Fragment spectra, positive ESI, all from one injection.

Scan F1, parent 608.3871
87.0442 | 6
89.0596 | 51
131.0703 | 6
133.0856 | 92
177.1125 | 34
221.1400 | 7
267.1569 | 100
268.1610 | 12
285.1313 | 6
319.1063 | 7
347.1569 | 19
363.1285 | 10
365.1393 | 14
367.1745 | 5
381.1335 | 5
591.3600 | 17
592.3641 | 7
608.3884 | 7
[M+NH4]+ of C26H54O14; best candidate, uncertain: HO-PEG13-OH, OCCOCCOCCOCCOCCOCCOCCOCCOCCOCCOCCOCCOCCO. Likely class: Organooxygen compounds. tR 3.4 min.
Peaks: 608.3884 C26H58NO14+ (precursor); 591.3600 C26H55O14+ (loss of NH3); 347.1569 C12H27O11+; 285.1313 C14H21O6+; 267.1569 C15H23O4+; 177.1125 C8H17O4+; 133.0856 C6H13O3+; 131.0703 C6H11O3+; 89.0596 C4H9O2+; 87.0442 C4H7O2+
Chance of each structure for C26H54O14 [M+NH4]+: HO-PEG13-OH, OCCOCCOCCOCCOCCOCCOCCOCCOCCOCCOCCOCCOCCO (0.60); other (0.40)

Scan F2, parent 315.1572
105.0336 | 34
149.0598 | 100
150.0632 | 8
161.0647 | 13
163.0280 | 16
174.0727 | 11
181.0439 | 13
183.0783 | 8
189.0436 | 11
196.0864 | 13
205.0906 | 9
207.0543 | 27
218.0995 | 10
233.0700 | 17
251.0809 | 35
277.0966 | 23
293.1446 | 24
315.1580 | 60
Tentative composition C19H23O4+. tR 3.4 min.

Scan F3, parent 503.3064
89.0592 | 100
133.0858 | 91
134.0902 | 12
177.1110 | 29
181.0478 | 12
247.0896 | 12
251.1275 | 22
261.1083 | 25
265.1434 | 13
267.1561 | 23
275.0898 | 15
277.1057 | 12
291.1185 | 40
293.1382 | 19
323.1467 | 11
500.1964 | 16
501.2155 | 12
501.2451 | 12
[M+H]+ of C22H46O12, probably undecaethylene glycol, OCCOCCOCCOCCOCCOCCOCCOCCOCCOCCOCCO. tR 3.2 min.
Peaks: 267.1561 C15H23O4+; 265.1434 C15H21O4+; 251.1275 C14H19O4+; 181.0478 C9H9O4+; 177.1110 C8H17O4+; 133.0858 C6H13O3+; 89.0592 C4H9O2+
Chance of each structure for C22H46O12 [M+H]+: undecaethylene glycol, OCCOCCOCCOCCOCCOCCOCCOCCOCCOCCOCCO (0.86); other (0.14)

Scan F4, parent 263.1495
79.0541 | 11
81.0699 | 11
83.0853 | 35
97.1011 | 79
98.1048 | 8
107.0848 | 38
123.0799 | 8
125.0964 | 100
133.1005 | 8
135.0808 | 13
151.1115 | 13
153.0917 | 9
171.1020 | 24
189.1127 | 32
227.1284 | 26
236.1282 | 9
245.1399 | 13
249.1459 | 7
Likely the lipid MG 9:1;O2 (C12H22O6, [M+H]+). tR 3.4 min.
Peaks: 245.1399 C12H21O5+ (loss of H2O); 227.1284 C12H19O4+ (loss of 2 H2O); 189.1127 C9H17O4+ (loss of C3H6O2); 171.1020 C9H15O3+ (loss of C3H8O3); 153.0917 C9H13O2+; 151.1115 C10H15O+; 135.0808 C9H11O+; 133.1005 C10H13+; 125.0964 C8H13O+; 123.0799 C8H11O+; 107.0848 C8H11+; 97.1011 C7H13+; 83.0853 C6H11+; 81.0699 C6H9+; 79.0541 C6H7+

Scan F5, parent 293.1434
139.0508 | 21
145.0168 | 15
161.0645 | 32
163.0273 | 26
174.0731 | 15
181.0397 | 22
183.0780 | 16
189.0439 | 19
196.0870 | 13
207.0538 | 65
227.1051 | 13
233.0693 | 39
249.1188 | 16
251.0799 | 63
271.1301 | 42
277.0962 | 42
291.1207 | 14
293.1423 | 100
Likely calcium adduct ion: CaC15H25O3+. tR 3.3 min.

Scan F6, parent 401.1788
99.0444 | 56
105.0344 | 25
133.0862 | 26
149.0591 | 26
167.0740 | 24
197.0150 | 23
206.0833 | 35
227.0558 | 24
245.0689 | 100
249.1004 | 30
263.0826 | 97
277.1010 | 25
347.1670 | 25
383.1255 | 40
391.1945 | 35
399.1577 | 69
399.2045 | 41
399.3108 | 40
Composition C17H30NaO9+; not identified further. This scan alone may not settle the call. Some main peaks are unassigned, so the spectrum may be mixed. tR 3.6 min.

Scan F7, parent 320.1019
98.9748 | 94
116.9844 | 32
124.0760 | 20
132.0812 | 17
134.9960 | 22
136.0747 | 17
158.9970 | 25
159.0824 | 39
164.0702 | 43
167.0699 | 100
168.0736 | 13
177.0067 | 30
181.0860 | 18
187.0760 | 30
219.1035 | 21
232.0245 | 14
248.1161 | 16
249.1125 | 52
Likely calcium adduct ion: CaC14H20N2O4+. tR 3.1 min.

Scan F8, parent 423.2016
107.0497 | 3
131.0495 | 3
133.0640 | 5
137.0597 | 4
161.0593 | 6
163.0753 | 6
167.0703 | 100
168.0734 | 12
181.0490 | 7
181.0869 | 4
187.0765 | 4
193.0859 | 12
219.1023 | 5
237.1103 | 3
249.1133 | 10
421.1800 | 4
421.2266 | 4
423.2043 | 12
[M+H]+ of C22H30O8; best candidate, uncertain: 5,5'-Dimethoxysecoisolariciresinol, COc1cc(CC(CO)C(CO)Cc2cc(OC)c(O)c(OC)c2)cc(OC)c1O. tR 3.3 min.
Peaks: 423.2043 C22H31O8+ (precursor); 249.1133 C14H17O4+; 219.1023 C13H15O3+; 193.0859 C11H13O3+; 181.0490 C9H9O4+; 167.0703 C9H11O3+; 163.0753 C10H11O2+; 161.0593 C10H9O2+; 133.0640 C9H9O+
Chance of each structure for C22H30O8 [M+H]+: 5,5'-Dimethoxysecoisolariciresinol, COc1cc(CC(CO)C(CO)Cc2cc(OC)c(O)c(OC)c2)cc(OC)c1O (0.62); other (0.38)

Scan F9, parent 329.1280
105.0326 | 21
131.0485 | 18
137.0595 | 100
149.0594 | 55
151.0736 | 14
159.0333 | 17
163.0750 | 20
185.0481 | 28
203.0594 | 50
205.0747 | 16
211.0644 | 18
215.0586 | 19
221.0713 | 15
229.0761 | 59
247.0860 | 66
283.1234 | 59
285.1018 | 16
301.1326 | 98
Reads as metal adduct ion. This scan alone may not settle the call. tR 3.4 min.

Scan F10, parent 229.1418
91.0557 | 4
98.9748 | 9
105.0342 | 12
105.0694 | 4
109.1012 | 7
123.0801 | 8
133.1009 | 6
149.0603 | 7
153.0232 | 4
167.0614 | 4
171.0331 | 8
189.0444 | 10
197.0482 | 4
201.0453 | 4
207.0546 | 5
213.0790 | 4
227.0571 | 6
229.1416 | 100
Tentative composition C12H21O4+. This scan alone may not settle the call. tR 3.6 min.

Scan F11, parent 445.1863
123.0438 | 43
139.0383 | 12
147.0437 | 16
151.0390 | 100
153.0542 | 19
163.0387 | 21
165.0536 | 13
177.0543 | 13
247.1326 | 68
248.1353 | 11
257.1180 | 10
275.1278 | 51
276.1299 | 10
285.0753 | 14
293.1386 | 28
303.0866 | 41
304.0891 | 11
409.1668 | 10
Composition C24H29O8+; not identified further. This scan alone may not settle the call. tR 3.2 min.
Peaks: 409.1668 C24H25O6+ (loss of 2 H2O); 303.0866 C16H15O6+; 293.1386 C16H21O5+; 285.0753 C16H13O5+; 275.1278 C16H19O4+; 257.1180 C16H17O3+; 247.1326 C15H19O3+; 177.0543 C10H9O3+; 165.0536 C9H9O3+; 163.0387 C9H7O3+; 153.0542 C8H9O3+; 151.0390 C8H7O3+; 147.0437 C9H7O2+; 139.0383 C7H7O3+; 123.0438 C7H7O2+

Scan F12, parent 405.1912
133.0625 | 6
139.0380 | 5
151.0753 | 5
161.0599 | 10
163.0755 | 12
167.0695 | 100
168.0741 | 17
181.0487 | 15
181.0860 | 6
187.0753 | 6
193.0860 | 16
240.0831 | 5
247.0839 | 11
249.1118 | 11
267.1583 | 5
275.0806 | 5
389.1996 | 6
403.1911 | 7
Likely formula C22H28O7 ([M+H]+, ion C22H29O7+). tR 3.3 min.
Peaks: 267.1583 C15H23O4+; 249.1118 C14H17O4+; 193.0860 C11H13O3+; 187.0753 C12H11O2+; 181.0860 C10H13O3+; 181.0487 C9H9O4+; 167.0695 C9H11O3+; 163.0755 C10H11O2+; 161.0599 C10H9O2+; 151.0753 C9H11O2+; 139.0380 C7H7O3+
Chance of each structure: COc1cc(CC2COCC2Cc2cc(OC)c(O)c(OC)c2)cc(OC)c1O as [M+H]+ (in silico) (0.08); 5,5'-Dimethoxysecoisolariciresinol, COc1cc(CC(CO)C(CO)Cc2cc(OC)c(O)c(OC)c2)cc(OC)c1O as [M+H-H2O]+ (0.05); Fragransin B2, COc1cc(C2OC(c3cc(OC)c(O)c(OC)c3)C(C)C2C)cc(OC)c1O as [M+H]+ (0.05); other (0.82)

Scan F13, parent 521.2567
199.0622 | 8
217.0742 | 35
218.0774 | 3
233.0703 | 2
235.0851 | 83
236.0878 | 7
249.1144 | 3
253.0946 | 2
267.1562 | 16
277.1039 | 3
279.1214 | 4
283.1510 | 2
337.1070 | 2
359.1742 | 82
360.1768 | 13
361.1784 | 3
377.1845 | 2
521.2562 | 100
Tentative composition C22H42NaO12+. Another ion of the same compound would help confirm this. Some main peaks are unassigned, so the spectrum may be mixed. tR 3.1 min.

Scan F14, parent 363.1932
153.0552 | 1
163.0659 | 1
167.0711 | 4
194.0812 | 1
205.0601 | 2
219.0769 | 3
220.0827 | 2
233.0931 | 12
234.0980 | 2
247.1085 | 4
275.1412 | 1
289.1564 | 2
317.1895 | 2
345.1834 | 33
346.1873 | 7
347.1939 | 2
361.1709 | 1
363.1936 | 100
Tentative composition C19H27N2O5+. tR 3.6 min.
Peaks: 363.1936 C19H27N2O5+ (precursor); 345.1834 C19H25N2O4+ (loss of H2O); 289.1564 C16H21N2O3+ (loss of C3H6O2); 219.0769 C11H11N2O3+; 205.0601 C10H9N2O3+; 167.0711 C9H11O3+; 153.0552 C8H9O3+

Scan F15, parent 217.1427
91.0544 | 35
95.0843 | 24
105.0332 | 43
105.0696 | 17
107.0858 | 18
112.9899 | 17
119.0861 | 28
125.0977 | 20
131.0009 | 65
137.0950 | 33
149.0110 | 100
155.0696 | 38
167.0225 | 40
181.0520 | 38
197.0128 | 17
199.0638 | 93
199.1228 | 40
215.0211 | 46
Tentative composition C11H21O4+. Some main peaks are unassigned, so the spectrum may be mixed. tR 3.0 min.

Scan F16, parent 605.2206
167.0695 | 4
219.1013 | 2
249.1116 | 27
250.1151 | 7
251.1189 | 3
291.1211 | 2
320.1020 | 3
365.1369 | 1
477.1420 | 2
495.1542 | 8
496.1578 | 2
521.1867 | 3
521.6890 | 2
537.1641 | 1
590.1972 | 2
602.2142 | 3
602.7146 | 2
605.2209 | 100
[M+Na]+ of C28H38O13; probably Lyoniresinol 9'-glucoside, COc1cc(C2c3c(cc(OC)c(O)c3OC)CC(CO)C2COC2OC(CO)C(O)C(O)C2O)cc(OC)c1O or a near isomer. tR 3.1 min.
Peaks: 495.1542 C23H27O12+; 477.1420 C23H25O11+
Chance of each structure for C28H38O13 [M+Na]+: Lyoniresinol 9'-glucoside, COc1cc(C2c3c(cc(OC)c(O)c3OC)CC(CO)C2COC2OC(CO)C(O)C(O)C2O)cc(OC)c1O (0.46); Lyoniresinol 9-glucoside, COc1cc(C2c3c(cc(OC)c(O)c3OC)CC(COC3OC(CO)C(O)C(O)C3O)C2CO)cc(OC)c1O (0.12); COc1cc(C2c3c(cc(OC)c(OC)c3O)CC(CO)C2COC2OC(CO)C(O)C(O)C2O)cc(OC)c1O (0.10); COc1cc(C2c3cc(OC)c(OC4OC(CO)C(O)C(O)C4O)c(OC)c3CC(CO)C2CO)cc(OC)c1O (0.07); COc1cc(C2c3cc(OC)c(O)c(OC)c3CC(CO)C2COC2OC(CO)C(O)C(O)C2O)cc(OC)c1O (0.07); other (0.18)

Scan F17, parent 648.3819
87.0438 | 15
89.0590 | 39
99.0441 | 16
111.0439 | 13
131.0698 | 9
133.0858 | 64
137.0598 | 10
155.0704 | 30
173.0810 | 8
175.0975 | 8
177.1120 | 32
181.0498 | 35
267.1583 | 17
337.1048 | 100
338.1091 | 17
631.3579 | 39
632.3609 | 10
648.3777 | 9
Likely formula C28H54O15 ([M+NH4]+, ion C28H58NO15+). tR 3.4 min.
Peaks: 648.3777 C28H58NO15+ (precursor); 631.3579 C28H55O15+ (loss of NH3); 337.1048 C20H17O5+; 267.1583 C15H23O4+; 181.0498 C9H9O4+; 177.1120 C8H17O4+; 175.0975 C8H15O4+; 173.0810 C8H13O4+; 155.0704 C8H11O3+; 137.0598 C8H9O2+; 133.0858 C6H13O3+; 131.0698 C6H11O3+; 111.0439 C6H7O2+; 99.0441 C5H7O2+; 89.0590 C4H9O2+; 87.0438 C4H7O2+
Chance of each structure for C28H54O15 [M+NH4]+: O=C(O)CCCCC(=O)OCCOCCOCCOCCOCCOCCOCCOCCOCCOCCOCCO (0.04); OCCOCCOCCOCCOCCOCCOC1COC2C(OCCOCCOCCOCCOCCO)COC12 (in silico) (0.03); O=C(CCCCC(=O)OCCOCCOCCOCCOCCOCCO)OCCOCCOCCOCCOCCO (in silico) (0.03); other (0.90)

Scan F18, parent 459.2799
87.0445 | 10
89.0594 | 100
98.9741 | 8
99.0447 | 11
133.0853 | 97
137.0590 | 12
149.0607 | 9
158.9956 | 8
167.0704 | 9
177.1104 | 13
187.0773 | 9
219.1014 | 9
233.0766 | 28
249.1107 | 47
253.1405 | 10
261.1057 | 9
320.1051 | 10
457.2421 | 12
[M+H]+ of C20H42O11, probably decaethylene glycol, OCCOCCOCCOCCOCCOCCOCCOCCOCCOCCO. tR 3.1 min.
Peaks: 249.1107 C14H17O4+; 219.1014 C13H15O3+; 177.1104 C8H17O4+; 167.0704 C9H11O3+; 149.0607 C9H9O2+; 137.0590 C8H9O2+; 133.0853 C6H13O3+; 99.0447 C5H7O2+; 89.0594 C4H9O2+; 87.0445 C4H7O2+
Chance of each structure for C20H42O11 [M+H]+: decaethylene glycol, OCCOCCOCCOCCOCCOCCOCCOCCOCCOCCO (0.79); other (0.21)

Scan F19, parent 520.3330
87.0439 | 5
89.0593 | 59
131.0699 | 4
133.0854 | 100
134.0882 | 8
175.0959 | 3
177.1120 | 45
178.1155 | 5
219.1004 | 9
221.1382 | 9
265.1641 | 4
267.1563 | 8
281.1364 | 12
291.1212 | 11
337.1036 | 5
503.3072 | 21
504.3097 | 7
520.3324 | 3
[M+NH4]+ of C22H46O12, probably undecaethylene glycol, OCCOCCOCCOCCOCCOCCOCCOCCOCCOCCOCCO. tR 3.2 min.
Peaks: 520.3324 C22H50NO12+ (precursor); 503.3072 C22H47O12+ (loss of NH3); 281.1364 C15H21O5+; 267.1563 C15H23O4+; 221.1382 C10H21O5+; 219.1004 C13H15O3+; 177.1120 C8H17O4+; 133.0854 C6H13O3+; 89.0593 C4H9O2+; 87.0439 C4H7O2+
Chance of each structure for C22H46O12 [M+NH4]+: undecaethylene glycol, OCCOCCOCCOCCOCCOCCOCCOCCOCCOCCOCCO (0.83); other (0.17)

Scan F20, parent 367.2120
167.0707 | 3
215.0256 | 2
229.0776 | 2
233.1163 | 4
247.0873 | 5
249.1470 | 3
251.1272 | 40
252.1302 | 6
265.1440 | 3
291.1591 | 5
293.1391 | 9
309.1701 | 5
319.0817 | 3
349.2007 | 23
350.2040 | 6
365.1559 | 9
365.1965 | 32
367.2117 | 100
Tentative composition C18H32NaO6+. This scan alone may not settle the call. tR 3.8 min.

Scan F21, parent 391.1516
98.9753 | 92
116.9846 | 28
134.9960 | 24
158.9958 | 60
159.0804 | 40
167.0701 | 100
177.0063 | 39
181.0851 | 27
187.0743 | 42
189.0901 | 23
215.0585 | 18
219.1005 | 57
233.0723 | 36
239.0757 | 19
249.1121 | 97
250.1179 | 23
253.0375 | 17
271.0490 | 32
Likely calcium adduct ion: CaC15H29NO8+. tR 3.1 min.

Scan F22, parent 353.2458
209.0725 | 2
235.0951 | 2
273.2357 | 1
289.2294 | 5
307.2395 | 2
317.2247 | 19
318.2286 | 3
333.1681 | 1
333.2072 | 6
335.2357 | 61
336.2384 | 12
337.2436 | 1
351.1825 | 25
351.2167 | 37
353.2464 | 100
Likely formula C19H32N2O4 ([M+H]+, ion C19H33N2O4+). tR 3.8 min.
Peaks: 353.2464 C19H33N2O4+ (precursor); 335.2357 C19H31N2O3+ (loss of H2O); 317.2247 C19H29N2O2+ (loss of 2 H2O); 289.2294 C18H29N2O+ (loss of CH2O2 + H2O)

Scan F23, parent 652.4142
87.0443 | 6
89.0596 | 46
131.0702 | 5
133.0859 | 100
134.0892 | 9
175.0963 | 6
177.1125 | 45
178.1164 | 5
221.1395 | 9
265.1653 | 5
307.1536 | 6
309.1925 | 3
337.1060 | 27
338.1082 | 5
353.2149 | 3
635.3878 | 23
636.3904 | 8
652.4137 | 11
[M+NH4]+ of C28H58O15, probably HO-PEG14-OH, OCCOCCOCCOCCOCCOCCOCCOCCOCCOCCOCCOCCOCCOCCO. tR 3.5 min.
Peaks: 652.4137 C28H62NO15+ (precursor); 635.3878 C28H59O15+ (loss of NH3); 307.1536 C17H23O5+; 265.1653 C12H25O6+; 221.1395 C10H21O5+; 177.1125 C8H17O4+; 175.0963 C8H15O4+; 133.0859 C6H13O3+; 131.0702 C6H11O3+; 89.0596 C4H9O2+; 87.0443 C4H7O2+
Chance of each structure for C28H58O15 [M+NH4]+: HO-PEG14-OH, OCCOCCOCCOCCOCCOCCOCCOCCOCCOCCOCCOCCOCCOCCO (0.85); other (0.15)

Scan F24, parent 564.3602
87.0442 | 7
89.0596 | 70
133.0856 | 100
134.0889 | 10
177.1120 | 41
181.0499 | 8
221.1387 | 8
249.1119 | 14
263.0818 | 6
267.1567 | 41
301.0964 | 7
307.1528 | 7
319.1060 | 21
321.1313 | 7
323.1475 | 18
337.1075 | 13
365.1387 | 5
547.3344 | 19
[M+NH4]+ of C24H50O13, probably dodecaethylene glycol, OCCOCCOCCOCCOCCOCCOCCOCCOCCOCCOCCOCCO. tR 3.3 min.
Peaks: 547.3344 C24H51O13+ (loss of NH3); 307.1528 C17H23O5+; 267.1567 C15H23O4+; 249.1119 C14H17O4+; 221.1387 C10H21O5+; 181.0499 C9H9O4+; 177.1120 C8H17O4+; 133.0856 C6H13O3+; 89.0596 C4H9O2+; 87.0442 C4H7O2+
Chance of each structure for C24H50O13 [M+NH4]+: dodecaethylene glycol, OCCOCCOCCOCCOCCOCCOCCOCCOCCOCCOCCOCCO (0.75); other (0.25)

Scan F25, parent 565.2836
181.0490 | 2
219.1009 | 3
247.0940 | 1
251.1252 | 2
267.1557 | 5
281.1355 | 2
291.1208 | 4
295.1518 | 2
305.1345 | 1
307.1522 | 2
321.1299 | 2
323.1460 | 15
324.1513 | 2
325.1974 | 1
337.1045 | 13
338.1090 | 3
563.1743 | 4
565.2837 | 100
Composition C24H46NaO13+; not identified further. Another ion of the same compound would help confirm this. tR 3.2 min.

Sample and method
Organism or sample type: Homo sapiens
MS platform: impact
Material: Stool
Method: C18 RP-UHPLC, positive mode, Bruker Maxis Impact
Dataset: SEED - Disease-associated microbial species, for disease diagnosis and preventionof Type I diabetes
